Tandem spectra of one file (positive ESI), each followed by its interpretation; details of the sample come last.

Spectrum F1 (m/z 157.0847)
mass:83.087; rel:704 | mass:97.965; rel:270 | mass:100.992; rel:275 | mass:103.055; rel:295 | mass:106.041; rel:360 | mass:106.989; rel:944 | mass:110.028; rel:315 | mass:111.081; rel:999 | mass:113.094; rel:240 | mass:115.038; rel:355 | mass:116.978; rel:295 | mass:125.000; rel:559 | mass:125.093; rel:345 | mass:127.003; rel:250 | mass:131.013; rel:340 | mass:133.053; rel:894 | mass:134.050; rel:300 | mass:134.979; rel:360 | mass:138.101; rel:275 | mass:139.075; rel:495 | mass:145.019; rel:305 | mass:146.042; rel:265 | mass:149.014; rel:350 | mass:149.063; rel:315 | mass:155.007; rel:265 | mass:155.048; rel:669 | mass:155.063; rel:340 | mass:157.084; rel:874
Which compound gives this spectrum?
Tentative composition C8H13O3+. Some main peaks are unassigned, so the spectrum may be mixed. Retention time: 176 s.

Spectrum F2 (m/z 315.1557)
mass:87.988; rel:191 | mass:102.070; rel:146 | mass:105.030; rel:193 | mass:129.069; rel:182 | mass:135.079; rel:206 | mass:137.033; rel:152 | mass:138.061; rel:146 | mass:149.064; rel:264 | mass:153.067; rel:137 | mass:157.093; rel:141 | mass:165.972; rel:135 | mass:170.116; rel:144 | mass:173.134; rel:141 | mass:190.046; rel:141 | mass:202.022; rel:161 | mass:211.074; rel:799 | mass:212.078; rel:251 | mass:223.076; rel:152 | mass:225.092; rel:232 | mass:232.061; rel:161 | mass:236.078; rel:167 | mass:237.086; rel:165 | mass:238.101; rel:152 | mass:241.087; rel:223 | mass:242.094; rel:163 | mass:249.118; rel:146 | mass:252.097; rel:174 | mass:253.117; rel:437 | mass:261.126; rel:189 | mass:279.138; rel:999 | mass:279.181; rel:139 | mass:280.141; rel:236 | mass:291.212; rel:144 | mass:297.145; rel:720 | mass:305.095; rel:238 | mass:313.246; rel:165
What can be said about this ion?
Tentative composition C17H24NaO4+. Retention time: 178 s.

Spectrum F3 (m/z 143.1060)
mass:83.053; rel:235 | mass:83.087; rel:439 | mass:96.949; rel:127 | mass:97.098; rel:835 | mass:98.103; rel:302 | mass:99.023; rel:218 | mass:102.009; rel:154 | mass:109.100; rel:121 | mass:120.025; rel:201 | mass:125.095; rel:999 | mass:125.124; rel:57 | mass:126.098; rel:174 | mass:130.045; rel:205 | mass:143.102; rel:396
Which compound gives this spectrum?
The ion is C8H15O2+. A better scan would help confirm this. Retention time: 179 s.

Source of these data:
Sample origin: Homo sapiens
MS platform: maXis
Study design: Forensic study of skin chemistry from swabs of volunteers' hands (fingers and palm) and of their personal objects such as phones, keys and wallets. Samples come from many healthy volunteers, analysed by LC-MS/MS.
Clinical group: healthy
Material: skin swab, thumb
Extract: ethanol-water (1:1)
Method: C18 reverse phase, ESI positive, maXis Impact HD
Project: Forensic study, swabs of hands and objects, 80 volunteers.
Keywords: Forensic, Objects, Human habitat, Hands, Skin, Swab
Accession: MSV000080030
